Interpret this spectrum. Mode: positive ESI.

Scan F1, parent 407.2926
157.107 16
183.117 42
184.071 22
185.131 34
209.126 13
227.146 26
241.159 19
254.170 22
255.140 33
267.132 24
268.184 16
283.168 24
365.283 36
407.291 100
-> Neutral losses: C2H2O to 365.283. Retention 7.9 min.

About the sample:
Source given for the study: animalia
MS platform: maXis
Preparation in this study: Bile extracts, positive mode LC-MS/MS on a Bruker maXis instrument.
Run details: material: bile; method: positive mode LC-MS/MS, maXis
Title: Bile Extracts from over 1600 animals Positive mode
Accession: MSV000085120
